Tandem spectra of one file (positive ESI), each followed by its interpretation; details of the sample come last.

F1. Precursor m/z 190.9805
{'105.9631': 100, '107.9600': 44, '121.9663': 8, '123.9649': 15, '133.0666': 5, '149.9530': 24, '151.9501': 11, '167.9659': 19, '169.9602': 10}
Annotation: Reads as inorganic or metal-containing ion. (p = 0.80). It comes off at 278 s.

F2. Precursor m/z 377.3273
{'57.0704': 41 C4H9+, '71.0858': 39 C5H11+, '85.1014': 31 C6H13+, '89.0598': 100, '107.0718': 7 C4H11O3+, '129.0186': 13, '133.0862': 48, '151.0987': 10, '177.1141': 6, '185.0841': 12, '195.1231': 57 C8H19O5+ (C13H26 lost)}
Annotation: Ion C21H45O5+, likely [M+H]+ of C21H44O5; structure open. (p = 0.75). It comes off at 278 s.
Structure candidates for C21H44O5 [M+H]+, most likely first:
2-[2-[2-(2-tridecoxyethoxy)ethoxy]ethoxy]ethanol, CCCCCCCCCCCCCOCCOCCOCCOCCO (0.44)
something else (0.56)

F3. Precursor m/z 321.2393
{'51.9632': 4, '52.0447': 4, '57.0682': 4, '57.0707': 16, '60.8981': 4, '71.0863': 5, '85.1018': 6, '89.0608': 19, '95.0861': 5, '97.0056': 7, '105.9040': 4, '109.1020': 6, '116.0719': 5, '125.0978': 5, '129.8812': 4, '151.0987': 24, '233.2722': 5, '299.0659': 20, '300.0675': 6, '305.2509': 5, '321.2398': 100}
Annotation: Composition C18H34NaO3+; not identified further. This ion alone may not settle the call. It comes off at 279 s.

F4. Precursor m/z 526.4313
{'57.0704': 17 C4H9+, '71.0859': 23 C5H11+, '85.1014': 16 C6H13+, '89.0598': 100, '90.0640': 4, '99.1179': 4 C7H15+, '133.0862': 67, '134.0914': 4, '177.1125': 19, '327.2011': 21 C14H31O8+ (C13H29N lost), '328.2104': 5, '509.4148': 6}
Annotation: Tentatively CCCCCCCCCCCCCOCCOCCOCCOCCOCCOCCOCCO or a related isomer (C27H56O8, [M+NH4]+). (p = 0.69). It comes off at 280 s.
Structure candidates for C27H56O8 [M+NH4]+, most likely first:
CCCCCCCCCCCCCOCCOCCOCCOCCOCCOCCOCCO (0.69)
CC(C)CCCCCCCCCCOCCOCCOCCOCCOCCOCCOCCO (0.04)
something else (0.27)

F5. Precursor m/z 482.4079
{'57.0704': 19 C4H9+, '71.0859': 21 C5H11+, '85.1013': 15 C6H13+, '89.0598': 100, '90.0633': 6, '133.0862': 56, '177.1125': 18, '195.1258': 4, '283.1747': 34 C12H27O7+ (C13H29N lost), '284.1833': 6, '301.0644': 5, '447.3543': 5, '465.3820': 8 C25H53O7+ (NH3 lost)}
Annotation: Ion C25H56NO7+, likely [M+NH4]+ of C25H52O7; structure open. (p = 0.88). It comes off at 283 s.
Structure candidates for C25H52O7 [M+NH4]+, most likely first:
CCCCCCCCCCCCCOCCOCCOCCOCCOCCOCCO (0.28)
CCCCCCCCCCCC(C)OCCOCCOCCOCCOCCOCCO (in silico) (0.06)
something else (0.66)

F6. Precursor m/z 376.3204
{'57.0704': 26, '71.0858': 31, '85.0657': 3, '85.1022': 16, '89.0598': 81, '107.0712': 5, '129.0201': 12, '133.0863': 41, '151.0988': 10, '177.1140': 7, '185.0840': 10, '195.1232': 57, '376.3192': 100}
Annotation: Low-mass fragments fit 89.0598 C4H9O2+, 85.1022 C6H13+, 71.0858 C5H11+, 57.0704 C4H9+. No formula scored well. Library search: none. It comes off at 285 s.

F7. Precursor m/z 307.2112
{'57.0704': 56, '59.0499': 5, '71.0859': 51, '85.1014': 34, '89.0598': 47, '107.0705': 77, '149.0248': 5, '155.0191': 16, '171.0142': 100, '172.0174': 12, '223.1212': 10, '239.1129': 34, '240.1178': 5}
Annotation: Low-mass fragments fit 89.0598 C4H9O2+, 85.1014 C6H13+, 71.0859 C5H11+, 57.0704 C4H9+. No formula scored well. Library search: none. It comes off at 286 s.

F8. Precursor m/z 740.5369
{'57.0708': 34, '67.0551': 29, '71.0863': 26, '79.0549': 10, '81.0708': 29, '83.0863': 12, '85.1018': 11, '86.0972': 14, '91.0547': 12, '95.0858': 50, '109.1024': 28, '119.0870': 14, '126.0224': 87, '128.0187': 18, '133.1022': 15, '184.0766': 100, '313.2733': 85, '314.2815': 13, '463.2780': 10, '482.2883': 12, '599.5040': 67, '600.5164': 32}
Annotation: Low-mass fragments fit 109.1024 C8H13+, 86.0972 C5H12N+, 85.1018 C6H13+, 83.0863 C6H11+, 81.0708 C6H9+, 79.0549 C6H7+, 71.0863 C5H11+, 67.0551 C5H7+, 57.0708 C4H9+. No formula scored well. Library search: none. It comes off at 287 s.

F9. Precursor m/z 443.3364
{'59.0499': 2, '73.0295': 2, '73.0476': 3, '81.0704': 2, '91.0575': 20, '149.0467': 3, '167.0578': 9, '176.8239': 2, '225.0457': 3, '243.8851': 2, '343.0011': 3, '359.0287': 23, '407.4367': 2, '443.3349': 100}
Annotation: Reads as siloxane background ion. (p = 0.95). It comes off at 287 s.

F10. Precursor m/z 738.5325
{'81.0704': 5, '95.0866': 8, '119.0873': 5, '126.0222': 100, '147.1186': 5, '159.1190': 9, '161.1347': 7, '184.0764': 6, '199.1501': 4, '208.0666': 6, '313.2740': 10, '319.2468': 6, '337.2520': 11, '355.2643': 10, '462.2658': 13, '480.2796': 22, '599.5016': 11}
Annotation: Low-mass fragments fit 95.0866 C7H11+. Candidate ion formulas, none certain: C38H77NO10P+ (100% of fragment height). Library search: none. It comes off at 290 s.

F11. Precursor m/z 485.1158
{'51.0448': 1, '81.0706': 2 C6H9+, '91.0584': 3 C4H11S+, '96.9221': 1, '140.0698': 2, '146.8169': 2, '212.7837': 2, '224.0674': 3, '225.0455': 2, '225.0650': 10, '226.0654': 2, '227.0424': 3, '301.0633': 7, '302.0623': 3, '303.0624': 4, '358.0789': 2, '381.9729': 2, '459.7441': 2, '485.1131': 100 C23H21F3N2NaO3S+ (precursor)}
Annotation: Best ion formula, uncertain: C23H21F3N2NaO3S+. This ion alone may not settle the call. (p = 0.80). It comes off at 293 s.

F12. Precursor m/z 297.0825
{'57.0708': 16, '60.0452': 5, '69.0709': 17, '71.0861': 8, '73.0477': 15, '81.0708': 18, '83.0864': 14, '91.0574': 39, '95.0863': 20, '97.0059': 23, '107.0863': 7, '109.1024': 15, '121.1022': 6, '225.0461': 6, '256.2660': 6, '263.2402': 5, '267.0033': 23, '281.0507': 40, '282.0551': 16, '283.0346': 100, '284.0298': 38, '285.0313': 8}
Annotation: Low-mass fragments fit 121.1022 C9H13+, 109.1024 C8H13+, 107.0863 C8H11+, 95.0863 C7H11+, 83.0864 C6H11+, 81.0708 C6H9+, 71.0861 C5H11+, 69.0709 C5H9+, 60.0452 C2H6NO+, 57.0708 C4H9+. No formula scored well. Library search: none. It comes off at 294 s.

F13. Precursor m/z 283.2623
{'55.0547': 10 C4H7+, '57.0340': 16 C3H5O+, '57.0704': 19 C4H9+, '67.0546': 10 C5H7+, '69.0702': 24 C5H9+, '71.0858': 12 C5H11+, '81.0701': 29 C6H9+, '83.0857': 18 C6H11+, '85.0650': 8 C5H9O+ (C13H26O lost), '85.1021': 7 C6H13+ (C12H22O2 lost), '95.0856': 41 C7H11+ (C11H24O2 lost), '97.1013': 20 C7H13+ (C11H22O2 lost), '107.0858': 7 C8H11+ (C10H24O2 lost), '109.1014': 26 C8H13+ (C10H22O2 lost), '111.1182': 6 C8H15+ (C10H20O2 lost), '121.1016': 9 C9H13+ (C9H22O2 lost), '123.1172': 11 C9H15+ (C9H20O2 lost), '135.1171': 9 C10H15+ (C8H20O2 lost), '149.1347': 6, '242.2843': 30, '243.2875': 7, '283.2628': 100 C18H35O2+ (precursor)}
Annotation: Ion C18H35O2+, likely [M+H]+ of C18H34O2; structure open. (p = 0.81). It comes off at 295 s.

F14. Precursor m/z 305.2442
{'57.0704': 19 C4H9+, '69.0708': 3 C5H9+, '71.0858': 19 C5H11+, '73.0047': 2, '85.1022': 14 C6H13+, '87.0450': 2 C4H7O2+, '89.0597': 22, '90.9775': 7, '107.0705': 44, '258.2790': 2, '272.1771': 2, '305.2444': 100 C18H34NaO2+ (precursor)}
Annotation: Ion C18H34NaO2+, likely [M+Na]+ of C18H34O2; structure open. This ion alone may not settle the call. (p = 0.76). It comes off at 295 s.

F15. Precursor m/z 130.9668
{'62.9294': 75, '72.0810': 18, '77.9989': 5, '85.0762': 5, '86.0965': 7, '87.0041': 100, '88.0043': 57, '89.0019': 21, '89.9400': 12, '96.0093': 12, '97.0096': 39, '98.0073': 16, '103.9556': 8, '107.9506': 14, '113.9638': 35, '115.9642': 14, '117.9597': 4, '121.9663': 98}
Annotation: No formula scored well. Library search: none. It comes off at 305 s.

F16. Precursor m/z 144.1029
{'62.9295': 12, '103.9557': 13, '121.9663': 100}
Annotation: Best ion formula, uncertain: C7H14NO2+. Much of the strong signal is not assigned to this ion. It comes off at 307 s.

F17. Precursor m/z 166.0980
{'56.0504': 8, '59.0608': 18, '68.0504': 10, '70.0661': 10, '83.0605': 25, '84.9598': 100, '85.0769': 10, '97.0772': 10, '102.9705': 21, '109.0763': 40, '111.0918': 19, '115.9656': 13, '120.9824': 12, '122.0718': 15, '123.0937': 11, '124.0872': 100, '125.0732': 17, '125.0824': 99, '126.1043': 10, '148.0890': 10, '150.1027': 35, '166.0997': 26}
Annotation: Neutral losses: C2H2O to 124.0872. Low-mass fragments fit 123.0937 C7H11N2+, 97.0772 C5H9N2+, 85.0769 C4H9N2+, 70.0661 C4H8N+, 68.0504 C4H6N+, 59.0608 C2H7N2+, 56.0504 C3H6N+. No formula scored well. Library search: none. It comes off at 312 s.

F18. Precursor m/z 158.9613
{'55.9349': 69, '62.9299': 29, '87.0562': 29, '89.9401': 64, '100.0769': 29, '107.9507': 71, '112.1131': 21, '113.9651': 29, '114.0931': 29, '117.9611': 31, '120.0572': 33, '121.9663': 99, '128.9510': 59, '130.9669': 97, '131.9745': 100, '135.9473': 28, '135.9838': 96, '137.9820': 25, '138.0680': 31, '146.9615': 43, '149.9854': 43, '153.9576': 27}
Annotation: Reads as inorganic or metal-containing ion. (p = 0.80). It comes off at 317 s.

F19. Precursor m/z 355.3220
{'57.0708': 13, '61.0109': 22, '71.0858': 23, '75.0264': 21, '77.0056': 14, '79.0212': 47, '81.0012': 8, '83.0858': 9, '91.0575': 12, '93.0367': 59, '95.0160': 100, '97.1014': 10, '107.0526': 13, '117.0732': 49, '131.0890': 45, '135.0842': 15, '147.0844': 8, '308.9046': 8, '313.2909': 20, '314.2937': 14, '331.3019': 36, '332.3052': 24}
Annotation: Low-mass fragments fit 97.1014 C7H13+, 83.0858 C6H11+, 71.0858 C5H11+, 57.0708 C4H9+. No formula scored well. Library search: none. It comes off at 329 s.

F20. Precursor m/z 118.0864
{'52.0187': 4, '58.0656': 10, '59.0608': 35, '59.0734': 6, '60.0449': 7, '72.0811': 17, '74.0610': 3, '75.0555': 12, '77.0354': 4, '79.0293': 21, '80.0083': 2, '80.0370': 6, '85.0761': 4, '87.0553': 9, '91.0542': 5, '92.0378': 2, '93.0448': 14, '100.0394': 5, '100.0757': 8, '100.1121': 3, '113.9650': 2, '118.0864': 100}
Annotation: Composition C5H12NO2+; not identified further. It comes off at 334 s.

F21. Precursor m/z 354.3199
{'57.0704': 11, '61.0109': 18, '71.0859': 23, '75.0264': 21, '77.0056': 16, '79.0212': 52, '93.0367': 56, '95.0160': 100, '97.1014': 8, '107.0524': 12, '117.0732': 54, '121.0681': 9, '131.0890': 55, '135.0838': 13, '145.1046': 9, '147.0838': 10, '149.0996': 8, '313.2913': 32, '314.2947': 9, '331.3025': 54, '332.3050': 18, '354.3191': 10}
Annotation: Low-mass fragments fit 97.1014 C7H13+, 71.0859 C5H11+, 57.0704 C4H9+. No formula scored well. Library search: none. It comes off at 351 s.

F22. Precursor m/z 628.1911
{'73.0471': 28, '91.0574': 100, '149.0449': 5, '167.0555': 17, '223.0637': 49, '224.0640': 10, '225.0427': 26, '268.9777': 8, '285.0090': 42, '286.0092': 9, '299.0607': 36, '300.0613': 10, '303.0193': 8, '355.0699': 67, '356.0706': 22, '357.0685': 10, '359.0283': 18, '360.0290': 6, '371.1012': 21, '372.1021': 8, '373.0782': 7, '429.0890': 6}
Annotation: Reads as siloxane background ion. (p = 0.95). It comes off at 366 s.

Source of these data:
Instrument: Q-Exactive
Study design: Blood from the portal vein of male LDLR knockout mice on a high-fat diet was profiled by untargeted LC-MS. Mice were exposed to either air or intermittent hypoxia (IHH) for 4, 6 or 8 weeks.
Sample metadata: run type: blank; method: C18 reversed-phase, positive mode, Q-Exactive
Title: Mouse Blood Metabolites
